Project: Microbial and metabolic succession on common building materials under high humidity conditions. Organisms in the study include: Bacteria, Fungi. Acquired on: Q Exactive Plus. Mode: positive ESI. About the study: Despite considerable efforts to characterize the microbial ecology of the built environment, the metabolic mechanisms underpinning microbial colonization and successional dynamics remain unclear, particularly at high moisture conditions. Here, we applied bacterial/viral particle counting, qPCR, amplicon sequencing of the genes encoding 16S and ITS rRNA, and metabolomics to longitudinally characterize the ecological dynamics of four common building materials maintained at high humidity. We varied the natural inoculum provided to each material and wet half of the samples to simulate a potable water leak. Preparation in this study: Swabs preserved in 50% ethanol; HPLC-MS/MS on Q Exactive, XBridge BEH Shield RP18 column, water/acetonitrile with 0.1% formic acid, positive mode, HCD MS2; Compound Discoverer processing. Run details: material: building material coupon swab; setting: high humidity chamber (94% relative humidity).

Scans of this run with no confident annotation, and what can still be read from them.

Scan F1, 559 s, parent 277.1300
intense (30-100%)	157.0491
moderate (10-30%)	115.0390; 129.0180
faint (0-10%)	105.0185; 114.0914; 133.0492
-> Fragments with one fitting formula: 115.0390 C5H7O3+, 105.0185 C3H5O4+. Ranked ion formulas (unconfirmed): C11H22N2O4P+, score 0.08. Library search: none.

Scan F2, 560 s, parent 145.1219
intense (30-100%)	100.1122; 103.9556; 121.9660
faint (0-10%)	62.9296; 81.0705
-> C8H17O2+; most likely C8H16O2 as [M+H]+. No structure assigned. Some main peaks are unassigned, so the spectrum may be mixed.

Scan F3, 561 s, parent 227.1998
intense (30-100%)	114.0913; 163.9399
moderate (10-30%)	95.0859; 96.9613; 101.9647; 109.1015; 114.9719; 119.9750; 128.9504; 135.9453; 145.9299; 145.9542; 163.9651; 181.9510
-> Ion formula probably C14H27O2+. Some main peaks are unassigned, so the spectrum may be mixed.

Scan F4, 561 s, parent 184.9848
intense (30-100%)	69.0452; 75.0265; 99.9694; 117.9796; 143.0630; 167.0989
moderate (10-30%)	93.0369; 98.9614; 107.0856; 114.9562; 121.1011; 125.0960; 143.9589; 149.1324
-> No formula scored well. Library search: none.

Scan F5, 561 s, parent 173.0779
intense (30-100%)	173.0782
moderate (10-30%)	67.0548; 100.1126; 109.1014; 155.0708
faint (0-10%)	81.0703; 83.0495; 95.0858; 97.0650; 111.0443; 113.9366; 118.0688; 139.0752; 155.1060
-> Ion formula probably C6H14NaO4+. A better scan would help confirm this.

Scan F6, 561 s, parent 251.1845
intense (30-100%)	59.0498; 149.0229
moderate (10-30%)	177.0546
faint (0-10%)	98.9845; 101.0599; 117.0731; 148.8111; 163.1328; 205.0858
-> Ion formula probably C12H27O5+. This spectrum alone may not be enough to confirm it. Some main peaks are unassigned, so the spectrum may be mixed.

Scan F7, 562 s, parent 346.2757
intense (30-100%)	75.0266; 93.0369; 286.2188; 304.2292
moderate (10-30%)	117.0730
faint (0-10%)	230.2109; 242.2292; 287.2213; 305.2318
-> Neutral losses: C3H6 to 304.2292. Ranked ion formulas (unconfirmed): C19H40NO2S+, score 0.82. Top candidate: [M+H]+ of C19H39NO2S. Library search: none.

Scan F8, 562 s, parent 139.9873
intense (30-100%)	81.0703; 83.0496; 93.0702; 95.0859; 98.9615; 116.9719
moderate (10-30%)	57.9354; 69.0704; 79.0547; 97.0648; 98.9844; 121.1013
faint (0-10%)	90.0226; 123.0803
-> No formula scored well. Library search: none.

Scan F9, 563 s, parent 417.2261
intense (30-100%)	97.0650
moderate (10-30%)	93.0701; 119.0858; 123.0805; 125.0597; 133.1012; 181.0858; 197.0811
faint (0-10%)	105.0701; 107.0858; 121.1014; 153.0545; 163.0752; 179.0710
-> Fragments: 197.0811 C10H13O4+, 181.0858 C10H13O3+, 133.1012 C10H13+, 123.0805 C8H11O+, 97.0650 C6H9O+, 93.0701 C7H9+. C24H33O6+; most likely C24H32O6 as [M+H]+. No structure assigned. (p = 0.74).
Structure candidates, most likely first: Verrucosidin, COc1c(C)c(C2(C)OC2C(C)=CC(C)=CC2(C)OC(C)C3(C)OC23)oc(=O)c1C as [M+H]+ 0.14; Penicyrone B, COc1c(C)c(C(C)(O)C=C(C)C(O)C(C)=CC2(C)OC(C)C3(C)OC23)oc(=O)c1C as [M+H-H2O]+ 0.12; COc1c(C)c(C(C)=CC2(C)OC2C(C)=CC2(C)OC(C)C3(C)OC23)oc(=O)c1C as [M+H]+ (in silico) 0.04; Verrucosidinol, COc1c(C)c(C(C)(O)C(O)C(C)=CC(C)=CC2(C)OC(C)C3(C)OC23)oc(=O)c1C as [M+H-H2O]+ 0.03; none of these 0.67

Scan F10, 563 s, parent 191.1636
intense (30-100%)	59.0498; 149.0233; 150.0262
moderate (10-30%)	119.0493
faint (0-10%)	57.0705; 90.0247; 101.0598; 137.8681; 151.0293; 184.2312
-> Fragments: 101.0598 C5H9O2+, 59.0498 C3H7O+, 57.0705 C4H9+. Ion formula probably C10H23O3+. Some main peaks are unassigned, so the spectrum may be mixed.

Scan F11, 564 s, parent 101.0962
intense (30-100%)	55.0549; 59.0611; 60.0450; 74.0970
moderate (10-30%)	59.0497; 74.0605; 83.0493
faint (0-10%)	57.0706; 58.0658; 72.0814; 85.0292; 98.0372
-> Neutral losses: C3H6 to 59.0497, C2H6O to 55.0549. Peaks explained: 59.0497 C3H7O+, 55.0549 C4H7+. C6H13O+; most likely C6H12O as [M+H]+. No structure assigned. Some main peaks are unassigned, so the spectrum may be mixed.

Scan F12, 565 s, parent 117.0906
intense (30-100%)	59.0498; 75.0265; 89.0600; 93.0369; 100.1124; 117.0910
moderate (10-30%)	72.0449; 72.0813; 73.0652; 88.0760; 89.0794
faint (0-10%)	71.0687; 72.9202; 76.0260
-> Neutral losses: C2H4 to 89.0600. Peaks explained: 89.0600 C4H9O2+, 73.0652 C4H9O+, 59.0498 C3H7O+. The ion is C6H13O2+. May be an in-source fragment.

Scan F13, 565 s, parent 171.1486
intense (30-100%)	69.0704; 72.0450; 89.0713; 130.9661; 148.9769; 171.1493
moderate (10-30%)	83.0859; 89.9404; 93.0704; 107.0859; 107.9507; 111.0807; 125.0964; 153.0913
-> Fragments: 125.0964 C8H13O+, 111.0807 C7H11O+, 107.0859 C8H11+, 89.0713 C3H9N2O+, 72.0450 C3H6NO+, 69.0704 C5H9+. The ion is C9H19N2O+. (p = 0.96)

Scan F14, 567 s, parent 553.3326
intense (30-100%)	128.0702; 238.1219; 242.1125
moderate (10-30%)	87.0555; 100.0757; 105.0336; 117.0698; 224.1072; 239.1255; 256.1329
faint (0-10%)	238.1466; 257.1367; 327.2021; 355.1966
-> Fragments with one fitting formula: 117.0698 C9H9+, 100.0757 C5H10NO+, 87.0555 C3H7N2O+. No formula scored well. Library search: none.

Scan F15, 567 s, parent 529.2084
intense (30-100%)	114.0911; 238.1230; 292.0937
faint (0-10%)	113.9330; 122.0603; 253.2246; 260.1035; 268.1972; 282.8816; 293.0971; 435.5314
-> Tentatively Asperphenamate, O=C(NC(COC(=O)C(Cc1ccccc1)NC(=O)c1ccccc1)Cc1ccccc1)c1ccccc1 (C32H30N2O4, [M+Na]+). Class: Carboxylic acids and derivatives. (p = 0.60).
Structure candidates for C32H30N2O4 [M+Na]+, most likely first: Asperphenamate, O=C(NC(COC(=O)C(Cc1ccccc1)NC(=O)c1ccccc1)Cc1ccccc1)c1ccccc1 0.60; none of these 0.40

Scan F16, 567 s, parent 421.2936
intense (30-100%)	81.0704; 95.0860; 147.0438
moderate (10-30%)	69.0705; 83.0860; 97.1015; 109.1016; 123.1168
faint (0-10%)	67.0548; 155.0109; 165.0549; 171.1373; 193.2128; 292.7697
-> Main product ions: 147.0438 C9H7O2+, 81.0704 C6H9+. Tentatively O=C(C=Cc1ccc(O)cc1)OC(CCCCCCO)CCCCCCCCCO or a related isomer (C25H40O5, [M+H]+). (p = 0.51).
Structure candidates for C25H40O5 [M+H]+, most likely first: O=C(C=Cc1ccc(O)cc1)OC(CCCCCCO)CCCCCCCCCO 0.32; none of these 0.68

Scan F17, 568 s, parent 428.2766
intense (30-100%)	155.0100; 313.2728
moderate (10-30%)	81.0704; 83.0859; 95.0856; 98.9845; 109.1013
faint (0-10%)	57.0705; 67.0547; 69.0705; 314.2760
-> Main product ions: 155.0100 C3H8O5P+, 98.9845 H4O4P+, 95.0856 C7H11+. Tentatively the lipid LPA 16:0 (C19H39O7P, [M+NH4]+). (p = 0.52)

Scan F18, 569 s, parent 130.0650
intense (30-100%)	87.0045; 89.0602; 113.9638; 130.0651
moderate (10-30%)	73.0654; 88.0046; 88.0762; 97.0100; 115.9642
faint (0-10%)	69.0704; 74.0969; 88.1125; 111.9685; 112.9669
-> Ion formula probably C9H8N+. This spectrum alone may not be enough to confirm it. Some main peaks are unassigned, so the spectrum may be mixed.

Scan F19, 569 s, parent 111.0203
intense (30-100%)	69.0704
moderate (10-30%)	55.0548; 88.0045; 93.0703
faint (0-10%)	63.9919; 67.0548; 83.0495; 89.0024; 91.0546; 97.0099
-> Ion formula probably C4H8KO+. This ion alone may not settle the call.

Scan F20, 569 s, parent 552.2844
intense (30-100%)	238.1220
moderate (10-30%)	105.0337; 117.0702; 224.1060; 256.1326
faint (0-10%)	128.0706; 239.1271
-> C34H38N3O4+; most likely C34H34N2O4 as [M+NH4]+. No structure assigned. (p = 0.84).
Structure candidates for C34H34N2O4 [M+NH4]+, most likely first: O=C(NC(COC(=O)C(CCCc1ccccc1)NC(=O)c1ccccc1)Cc1ccccc1)c1ccccc1 (in silico) 0.14; none of these 0.86

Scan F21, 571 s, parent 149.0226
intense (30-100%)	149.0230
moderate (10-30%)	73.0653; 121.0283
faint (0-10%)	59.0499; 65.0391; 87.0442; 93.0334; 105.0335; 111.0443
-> Neutral losses: CO to 121.0283. Peaks explained: 121.0283 C7H5O2+, 105.0335 C7H5O+, 93.0334 C6H5O+, 65.0391 C5H5+. The ion is C8H5O3+.

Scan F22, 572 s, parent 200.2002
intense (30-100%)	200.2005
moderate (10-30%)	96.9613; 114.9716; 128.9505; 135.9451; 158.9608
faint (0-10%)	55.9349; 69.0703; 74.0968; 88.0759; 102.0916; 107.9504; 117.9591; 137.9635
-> Fragment formulas: 102.0916 C5H12NO+, 88.0759 C4H10NO+. C12H26NO+; most likely C12H25NO as [M+H]+. No structure assigned. Some main peaks are unassigned, so the spectrum may be mixed.

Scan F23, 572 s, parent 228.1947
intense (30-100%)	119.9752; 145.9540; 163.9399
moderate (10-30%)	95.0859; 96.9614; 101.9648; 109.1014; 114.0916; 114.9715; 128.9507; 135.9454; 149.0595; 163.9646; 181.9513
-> Assigned ions: 109.1014 C8H13+, 95.0859 C7H11+. The ion is C13H26NO2+. Some main peaks are unassigned, so the spectrum may be mixed.

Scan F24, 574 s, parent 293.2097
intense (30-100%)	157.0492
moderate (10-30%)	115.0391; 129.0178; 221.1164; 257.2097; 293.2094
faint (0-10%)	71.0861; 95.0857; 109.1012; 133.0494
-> Ion formula probably C18H29O3+. A better scan would help confirm this. Some main peaks are unassigned, so the spectrum may be mixed.

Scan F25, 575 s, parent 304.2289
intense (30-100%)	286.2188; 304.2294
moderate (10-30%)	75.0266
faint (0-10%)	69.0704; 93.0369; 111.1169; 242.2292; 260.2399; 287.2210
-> Neutral losses: H2O to 286.2188. Fragments with one fitting formula: 111.1169 C8H15+, 69.0704 C5H9+. Ranked ion formulas (unconfirmed): C16H34NO2S+, score 0.87. Top candidate: [M+H]+ of C16H33NO2S. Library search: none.

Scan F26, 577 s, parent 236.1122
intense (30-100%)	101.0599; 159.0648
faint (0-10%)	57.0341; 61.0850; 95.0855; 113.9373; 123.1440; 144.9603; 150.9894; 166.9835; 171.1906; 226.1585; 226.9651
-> C9H18NO6+; most likely C9H14O6 as [M+NH4]+. No structure assigned. A better scan would help confirm this. (p = 0.92).
Structure candidates for C9H14O6 [M+NH4]+, most likely first: triacetin, CC(=O)OCC(COC(C)=O)OC(C)=O 0.21; 1,1-diacetyloxypropan-2-yl acetate, CC(=O)OC(C)C(OC(C)=O)OC(C)=O 0.21; none of these 0.58

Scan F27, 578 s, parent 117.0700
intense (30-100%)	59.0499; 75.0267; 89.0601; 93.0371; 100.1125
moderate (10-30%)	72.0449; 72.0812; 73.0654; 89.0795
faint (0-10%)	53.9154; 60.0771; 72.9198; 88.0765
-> Ion formula probably C9H9+. This ion alone may not settle the call. Some main peaks are unassigned, so the spectrum may be mixed.

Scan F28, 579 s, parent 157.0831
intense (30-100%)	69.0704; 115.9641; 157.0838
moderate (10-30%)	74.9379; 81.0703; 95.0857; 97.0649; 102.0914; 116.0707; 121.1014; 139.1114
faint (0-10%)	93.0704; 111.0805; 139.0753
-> The ion is C6H14NaO3+. This ion alone may not settle the call. Some main peaks are unassigned, so the spectrum may be mixed.

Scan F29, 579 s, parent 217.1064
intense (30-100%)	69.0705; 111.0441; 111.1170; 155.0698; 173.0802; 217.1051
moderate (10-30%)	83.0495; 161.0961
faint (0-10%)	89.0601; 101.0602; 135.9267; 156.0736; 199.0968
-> Fragments with one fitting formula: 111.1170 C8H15+, 111.0441 C6H7O2+, 69.0705 C5H9+. Ranked ion formulas (unconfirmed): C10H17O5+, score 0.85; C9H14N4NaO+, score 0.14. Top candidate: [M+H]+ of C10H16O5. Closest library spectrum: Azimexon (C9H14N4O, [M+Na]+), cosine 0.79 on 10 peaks; too weak to name it.
